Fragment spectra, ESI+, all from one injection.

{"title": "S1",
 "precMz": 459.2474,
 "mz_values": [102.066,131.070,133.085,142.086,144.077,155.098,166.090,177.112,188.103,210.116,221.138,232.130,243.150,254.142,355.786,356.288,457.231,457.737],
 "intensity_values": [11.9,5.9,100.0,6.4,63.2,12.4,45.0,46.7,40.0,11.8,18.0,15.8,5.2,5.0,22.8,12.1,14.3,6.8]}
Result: Candidate ion formulas, none certain: C23H40O7P+, score 0.24. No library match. tR 5.7 min.

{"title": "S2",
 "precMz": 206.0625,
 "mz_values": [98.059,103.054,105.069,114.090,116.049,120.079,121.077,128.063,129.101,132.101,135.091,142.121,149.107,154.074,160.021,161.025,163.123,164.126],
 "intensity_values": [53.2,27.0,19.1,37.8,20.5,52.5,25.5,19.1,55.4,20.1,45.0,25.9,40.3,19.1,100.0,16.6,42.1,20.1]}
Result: Losses from the precursor: C2H6O to 160.021. No confident formula. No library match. tR 5.7 min.

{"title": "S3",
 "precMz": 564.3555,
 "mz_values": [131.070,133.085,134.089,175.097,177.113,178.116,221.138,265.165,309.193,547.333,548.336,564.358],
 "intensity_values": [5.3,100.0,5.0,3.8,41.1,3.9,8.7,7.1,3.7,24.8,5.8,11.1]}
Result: Likely dodecaethylene glycol, OCCOCCOCCOCCOCCOCCOCCOCCOCCOCCOCCOCCO (C24H50O13, [M+NH4]+). (p = 0.89). tR 4.9 min.
Structure candidates for C24H50O13 [M+NH4]+, most likely first: 0.89 dodecaethylene glycol, OCCOCCOCCOCCOCCOCCOCCOCCOCCOCCOCCOCCO; 0.11 something else
Fragment ions: m/z 564.358 C24H54NO13+ (precursor); m/z 547.333 C24H51O13+ loss of NH3; m/z 265.165 C12H25O6+; m/z 221.138 C10H21O5+; m/z 177.113 C8H17O4+; m/z 133.085 C6H13O3+; m/z 131.070 C6H11O3+

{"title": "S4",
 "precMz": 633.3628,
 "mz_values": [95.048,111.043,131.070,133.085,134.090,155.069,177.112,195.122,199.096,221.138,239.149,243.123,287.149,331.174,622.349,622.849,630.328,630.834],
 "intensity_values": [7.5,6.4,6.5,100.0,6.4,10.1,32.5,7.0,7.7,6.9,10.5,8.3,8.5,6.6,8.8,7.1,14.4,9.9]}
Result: Candidate ion formulas, none certain: C35H53O10+, score 0.11. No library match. tR 5.8 min.

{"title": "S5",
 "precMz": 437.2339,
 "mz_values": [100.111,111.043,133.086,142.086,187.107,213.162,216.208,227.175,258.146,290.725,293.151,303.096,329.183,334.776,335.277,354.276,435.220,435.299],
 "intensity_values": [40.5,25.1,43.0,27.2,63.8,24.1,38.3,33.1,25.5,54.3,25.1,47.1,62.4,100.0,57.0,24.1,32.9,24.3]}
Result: Small ions: 100.111 C6H14N+. No confident formula. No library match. tR 5.6 min.

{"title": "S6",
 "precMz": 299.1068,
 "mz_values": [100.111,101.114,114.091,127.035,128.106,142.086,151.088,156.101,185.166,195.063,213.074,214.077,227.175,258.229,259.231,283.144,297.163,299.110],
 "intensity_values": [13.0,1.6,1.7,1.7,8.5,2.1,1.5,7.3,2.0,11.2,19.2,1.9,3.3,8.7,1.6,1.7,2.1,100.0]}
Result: Small ions: 100.111 C6H14N+. No confident formula. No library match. tR 5.2 min.

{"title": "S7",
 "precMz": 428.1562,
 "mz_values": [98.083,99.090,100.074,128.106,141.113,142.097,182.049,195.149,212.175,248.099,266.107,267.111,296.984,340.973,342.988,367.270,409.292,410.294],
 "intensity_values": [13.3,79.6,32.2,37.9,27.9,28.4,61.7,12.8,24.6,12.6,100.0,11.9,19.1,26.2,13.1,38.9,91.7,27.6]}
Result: Likely formula C17H25N5O6S ([M+H]+, ion C17H26N5O6S+). A better scan would help confirm this. (p = 0.82). tR 4.9 min.
Structure candidates for C17H25N5O6S [M+H]+, most likely first: 0.11 CSc1nc(NCC=C(C)COC2OC(CO)C(O)C(O)C2O)c2[nH]cnc2n1 (in silico); 0.89 something else
Fragment ions: m/z 212.175 C11H22N3O+; m/z 195.149 C11H19N2O+; m/z 142.097 C6H12N3O+; m/z 141.113 C6H13N4+; m/z 128.106 C7H14NO+; m/z 100.074 C5H10NO+; m/z 99.090 C5H11N2+

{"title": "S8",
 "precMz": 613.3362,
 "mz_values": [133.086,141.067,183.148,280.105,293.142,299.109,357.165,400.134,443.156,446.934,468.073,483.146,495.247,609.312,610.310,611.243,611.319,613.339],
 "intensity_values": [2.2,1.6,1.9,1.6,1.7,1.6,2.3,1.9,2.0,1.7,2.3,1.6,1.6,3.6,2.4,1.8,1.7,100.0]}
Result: Best ion formula, uncertain: C26H54NaO14+. Another ion of the same compound would help confirm this. tR 5.1 min.

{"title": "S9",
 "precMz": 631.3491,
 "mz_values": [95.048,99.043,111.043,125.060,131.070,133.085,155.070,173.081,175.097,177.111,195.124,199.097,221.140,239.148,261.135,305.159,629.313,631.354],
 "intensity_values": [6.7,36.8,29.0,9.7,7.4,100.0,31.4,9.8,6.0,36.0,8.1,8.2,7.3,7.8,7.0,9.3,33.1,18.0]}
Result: Likely formula C28H54O15 ([M+H]+, ion C28H55O15+). (p = 0.72). tR 5.0 min.
Structure candidates for C28H54O15 [M+H]+, most likely first: 0.05 OCCOCCOCCOCCOCCOCCOC1COC2C(OCCOCCOCCOCCOCCO)COC12 (in silico); 0.04 O=C(O)CCCCC(=O)OCCOCCOCCOCCOCCOCCOCCOCCOCCOCCOCCO; 0.03 O=C(CCCCC(=O)OCCOCCOCCOCCOCCOCCO)OCCOCCOCCOCCOCCO (in silico); 0.88 something else
Fragment ions: m/z 631.354 C28H55O15+ (precursor); m/z 305.159 C14H25O7+; m/z 239.148 C10H23O6+; m/z 199.097 C10H15O4+; m/z 177.111 C8H17O4+; m/z 175.097 C8H15O4+; m/z 173.081 C8H13O4+; m/z 155.070 C8H11O3+; m/z 133.085 C6H13O3+; m/z 131.070 C6H11O3+; m/z 125.060 C7H9O2+; m/z 111.043 C6H7O2+; m/z 99.043 C5H7O2+; m/z 95.048 C6H7O+

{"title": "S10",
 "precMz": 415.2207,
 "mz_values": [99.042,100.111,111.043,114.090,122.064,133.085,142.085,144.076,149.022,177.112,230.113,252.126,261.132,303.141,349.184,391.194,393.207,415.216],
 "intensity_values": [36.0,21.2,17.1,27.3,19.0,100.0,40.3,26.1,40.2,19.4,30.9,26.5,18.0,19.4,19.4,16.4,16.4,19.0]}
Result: Small ions: 100.111 C6H14N+. Candidate ion formulas, none certain: C23H31N2O5+, score 0.34. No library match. tR 5.5 min.

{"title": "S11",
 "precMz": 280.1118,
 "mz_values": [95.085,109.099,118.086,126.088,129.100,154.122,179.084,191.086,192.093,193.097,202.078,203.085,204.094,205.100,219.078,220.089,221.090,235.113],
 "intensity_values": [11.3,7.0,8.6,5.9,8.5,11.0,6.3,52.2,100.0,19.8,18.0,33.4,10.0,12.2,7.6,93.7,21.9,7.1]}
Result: Best ion formula, uncertain: C12H19NNaO5+. Another ion of the same compound would help confirm this. Some main peaks are unassigned, so the spectrum may be mixed. tR 5.4 min.

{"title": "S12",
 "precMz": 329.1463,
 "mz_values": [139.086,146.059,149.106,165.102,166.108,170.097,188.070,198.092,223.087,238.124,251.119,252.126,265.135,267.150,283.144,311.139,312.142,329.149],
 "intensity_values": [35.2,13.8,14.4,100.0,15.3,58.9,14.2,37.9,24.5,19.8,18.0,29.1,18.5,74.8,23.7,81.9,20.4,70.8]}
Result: Likely formula C18H20N2O4 ([M+H]+, ion C18H21N2O4+). A better scan would help confirm this. (p = 0.74). tR 4.9 min.
Fragment ions: m/z 329.149 C18H21N2O4+ (precursor); m/z 311.139 C18H19N2O3+ loss of H2O; m/z 283.144 C17H19N2O2+ loss of CH2O2; m/z 267.150 C17H19N2O+ loss of CH2O3; m/z 251.119 C16H15N2O+ loss of C2H6O3; m/z 238.124 C16H16NO+ loss of C2H5NO3; m/z 223.087 C14H11N2O+; m/z 198.092 C13H12NO+; m/z 188.070 C11H10NO2+; m/z 170.097 C12H12N+; m/z 165.102 C9H13N2O+; m/z 149.106 C9H13N2+; m/z 146.059 C9H8NO+; m/z 139.086 C7H11N2O+

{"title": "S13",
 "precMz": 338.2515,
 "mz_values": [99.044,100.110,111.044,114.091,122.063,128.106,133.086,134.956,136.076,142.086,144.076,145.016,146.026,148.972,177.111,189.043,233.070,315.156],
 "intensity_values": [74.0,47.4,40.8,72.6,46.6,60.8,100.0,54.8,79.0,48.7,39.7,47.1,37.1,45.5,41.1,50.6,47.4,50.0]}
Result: Small ions: 100.110 C6H14N+. Candidate ion formulas, none certain: C16H36NO6+, score 0.19. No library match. tR 5.2 min.

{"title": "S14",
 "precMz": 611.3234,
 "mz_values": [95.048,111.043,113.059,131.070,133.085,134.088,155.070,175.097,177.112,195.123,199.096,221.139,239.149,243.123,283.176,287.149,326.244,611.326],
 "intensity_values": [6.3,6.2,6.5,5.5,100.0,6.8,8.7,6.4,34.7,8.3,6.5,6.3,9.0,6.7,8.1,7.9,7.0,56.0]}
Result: Candidate ion formulas, none certain: C28H51O14+, score 0.32. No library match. tR 5.7 min.

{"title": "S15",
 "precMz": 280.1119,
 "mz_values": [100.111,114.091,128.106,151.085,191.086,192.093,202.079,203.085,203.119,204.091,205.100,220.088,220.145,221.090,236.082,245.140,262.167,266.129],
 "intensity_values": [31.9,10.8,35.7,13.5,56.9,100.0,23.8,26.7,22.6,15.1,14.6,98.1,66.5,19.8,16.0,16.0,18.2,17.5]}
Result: Best ion formula, uncertain: C12H19NNaO5+. Another ion of the same compound would help confirm this. Some main peaks are unassigned, so the spectrum may be mixed. tR 4.8 min.

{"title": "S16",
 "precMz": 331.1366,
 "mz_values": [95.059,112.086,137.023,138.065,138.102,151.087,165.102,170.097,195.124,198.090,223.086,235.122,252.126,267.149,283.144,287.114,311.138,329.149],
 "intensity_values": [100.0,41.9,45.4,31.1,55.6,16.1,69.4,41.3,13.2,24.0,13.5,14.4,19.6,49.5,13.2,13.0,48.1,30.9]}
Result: Likely formula C16H18N4O4 ([M+H]+, ion C16H19N4O4+). A better scan would help confirm this. (p = 0.84). tR 4.9 min.
Structure candidates for C16H18N4O4 [M+H]+, most likely first: 0.13 CC1OC(c2cccc(O)c2O)=NC1C(=O)NCCc1cnc[nH]1; 0.87 something else
Fragment ions: m/z 287.114 C14H15N4O3+ loss of C2H4O; m/z 223.086 C14H11N2O+; m/z 198.090 C13H12NO+; m/z 195.124 C9H15N4O+; m/z 170.097 C12H12N+; m/z 165.102 C9H13N2O+; m/z 151.087 C8H11N2O+; m/z 138.102 C7H12N3+; m/z 138.065 C6H8N3O+; m/z 137.023 C7H5O3+; m/z 112.086 C5H10N3+; m/z 95.059 C5H7N2+

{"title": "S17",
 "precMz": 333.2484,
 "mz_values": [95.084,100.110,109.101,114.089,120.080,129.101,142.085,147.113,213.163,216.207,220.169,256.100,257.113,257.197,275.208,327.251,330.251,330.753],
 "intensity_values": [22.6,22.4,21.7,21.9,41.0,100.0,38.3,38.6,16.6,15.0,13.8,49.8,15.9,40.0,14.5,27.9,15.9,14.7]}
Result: Small ions: 100.110 C6H14N+. No confident formula. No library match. tR 5.8 min.

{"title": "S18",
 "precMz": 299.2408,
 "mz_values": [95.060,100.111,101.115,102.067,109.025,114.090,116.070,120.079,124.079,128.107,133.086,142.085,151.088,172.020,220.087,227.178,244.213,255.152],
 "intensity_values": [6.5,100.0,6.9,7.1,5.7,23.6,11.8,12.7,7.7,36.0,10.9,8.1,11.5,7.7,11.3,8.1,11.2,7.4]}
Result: Small ions: 116.070 C5H10NO2+, 100.111 C6H14N+. Candidate ion formulas, none certain: C15H31N4O2+, score 0.13. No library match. tR 5.1 min.

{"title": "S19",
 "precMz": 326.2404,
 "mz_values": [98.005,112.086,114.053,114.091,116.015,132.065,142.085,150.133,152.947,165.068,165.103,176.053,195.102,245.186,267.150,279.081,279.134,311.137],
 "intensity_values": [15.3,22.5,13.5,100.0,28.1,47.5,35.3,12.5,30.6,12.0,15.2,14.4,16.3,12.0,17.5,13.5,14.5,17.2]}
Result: Candidate ion formulas, none certain: C17H32N3O3+, score 0.11. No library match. tR 5.1 min.

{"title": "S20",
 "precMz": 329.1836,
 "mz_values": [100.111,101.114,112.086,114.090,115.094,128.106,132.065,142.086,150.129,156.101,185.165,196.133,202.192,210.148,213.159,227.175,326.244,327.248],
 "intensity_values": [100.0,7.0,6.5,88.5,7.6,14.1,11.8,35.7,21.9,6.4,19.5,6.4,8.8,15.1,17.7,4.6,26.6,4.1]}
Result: Small ions: 100.111 C6H14N+. Candidate ion formulas, none certain: C19H25N2O3+, score 0.44. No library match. tR 5.2 min.

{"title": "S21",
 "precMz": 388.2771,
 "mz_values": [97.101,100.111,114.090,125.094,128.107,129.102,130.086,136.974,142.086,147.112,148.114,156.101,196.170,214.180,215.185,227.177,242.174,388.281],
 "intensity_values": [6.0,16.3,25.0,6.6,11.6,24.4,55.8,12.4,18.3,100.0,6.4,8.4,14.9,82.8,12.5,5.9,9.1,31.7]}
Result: Likely formula C19H37N3O5 ([M+H]+, ion C19H38N3O5+). A better scan would help confirm this. (p = 0.78). tR 5.6 min.
Structure candidates for C19H37N3O5 [M+H]+, most likely first: 0.14 CCCCCC(O)CC(=O)NC(C(=O)NC(CCCCN)C(=O)O)C(C)C (in silico); 0.86 something else
Fragment ions: m/z 388.281 C19H38N3O5+ (precursor); m/z 242.174 C13H24NO3+; m/z 214.180 C12H24NO2+; m/z 196.170 C12H22NO+; m/z 156.101 C8H14NO2+; m/z 147.112 C6H15N2O2+; m/z 142.086 C7H12NO2+; m/z 130.086 C6H12NO2+; m/z 129.102 C6H13N2O+; m/z 128.107 C7H14NO+; m/z 114.090 C6H12NO+; m/z 100.111 C6H14N+; m/z 97.101 C7H13+

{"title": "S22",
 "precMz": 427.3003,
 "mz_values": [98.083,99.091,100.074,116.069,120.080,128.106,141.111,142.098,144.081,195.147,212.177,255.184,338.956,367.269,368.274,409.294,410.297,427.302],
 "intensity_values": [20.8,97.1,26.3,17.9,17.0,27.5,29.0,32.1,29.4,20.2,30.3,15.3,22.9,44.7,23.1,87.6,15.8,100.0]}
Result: [M+H]+ of C20H38N6O4; probably leupeptin, CC(=O)NC(CC(C)C)C(=O)NC(CC(C)C)C(=O)NC(C=O)CCCNC(=N)N or a near isomer. (p = 0.75). tR 5.0 min.
Structure candidates for C20H38N6O4 [M+H]+, most likely first: 0.22 leupeptin, CC(=O)NC(CC(C)C)C(=O)NC(CC(C)C)C(=O)NC(C=O)CCCNC(=N)N; 0.03 Acetyl-leucyl-isoleucyl-argininal, CCC(C)C(NC(=O)C(CC(C)C)NC(C)=O)C(=O)NC(C=O)CCCNC(=N)N; 0.75 something else
Fragment ions: m/z 427.302 C20H39N6O4+ (precursor); m/z 409.294 C20H37N6O3+ loss of H2O; m/z 367.269 C19H35N4O3+ loss of CH4N2O; m/z 255.184 C17H23N2+; m/z 195.147 C11H19N2O+; m/z 144.081 C10H10N+; m/z 142.098 C6H12N3O+; m/z 141.111 C6H13N4+; m/z 128.106 C7H14NO+; m/z 120.080 C8H10N+; m/z 116.069 C5H10NO2+; m/z 100.074 C5H10NO+; m/z 99.091 C5H11N2+

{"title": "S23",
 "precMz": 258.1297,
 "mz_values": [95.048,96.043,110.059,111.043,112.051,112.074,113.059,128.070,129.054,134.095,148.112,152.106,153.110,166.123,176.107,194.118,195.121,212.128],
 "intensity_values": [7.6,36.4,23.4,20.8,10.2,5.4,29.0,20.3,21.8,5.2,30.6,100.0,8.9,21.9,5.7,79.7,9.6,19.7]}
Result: Likely formula C12H19NO5 ([M+H]+, ion C12H20NO5+). (p = 0.73). tR 5.4 min.
Fragment ions: m/z 212.128 C11H18NO3+ loss of CH2O2; m/z 194.118 C11H16NO2+ loss of CH2O2 + H2O; m/z 176.107 C11H14NO+ loss of CH6O4; m/z 166.123 C10H16NO+ loss of C2H4O4; m/z 152.106 C9H14NO+; m/z 148.112 C10H14N+; m/z 134.095 C9H12N+; m/z 129.054 C6H9O3+; m/z 128.070 C6H10NO2+; m/z 113.059 C6H9O2+; m/z 112.074 C6H10NO+; m/z 111.043 C6H7O2+; m/z 110.059 C6H8NO+; m/z 96.043 C5H6NO+; m/z 95.048 C6H7O+

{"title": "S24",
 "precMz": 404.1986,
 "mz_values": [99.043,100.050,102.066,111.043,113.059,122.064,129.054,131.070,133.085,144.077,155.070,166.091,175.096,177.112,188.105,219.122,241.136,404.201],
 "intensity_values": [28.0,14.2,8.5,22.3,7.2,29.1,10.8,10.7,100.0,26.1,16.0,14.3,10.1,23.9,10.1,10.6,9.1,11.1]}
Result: Candidate ion formulas, none certain: C21H30N3O3S+, score 0.14. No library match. tR 5.4 min.

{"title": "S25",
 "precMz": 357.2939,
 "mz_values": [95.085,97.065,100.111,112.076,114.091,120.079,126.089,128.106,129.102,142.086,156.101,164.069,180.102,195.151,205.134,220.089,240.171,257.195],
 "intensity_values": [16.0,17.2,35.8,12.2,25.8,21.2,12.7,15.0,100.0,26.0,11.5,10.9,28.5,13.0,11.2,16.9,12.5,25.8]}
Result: Small ions: 100.111 C6H14N+. No confident formula. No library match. tR 5.6 min.

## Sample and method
Organism: Photorhabdus or Xenorhabdus
MS platform: impact
Study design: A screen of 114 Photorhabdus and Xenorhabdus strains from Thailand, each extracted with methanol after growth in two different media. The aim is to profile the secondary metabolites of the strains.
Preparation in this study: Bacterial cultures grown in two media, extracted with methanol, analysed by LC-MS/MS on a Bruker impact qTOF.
Extract: methanol
Material: bacterial culture extract
Method: Bruker impact qTOF LC-MS/MS
Data set: PhotoXeno Thai screen
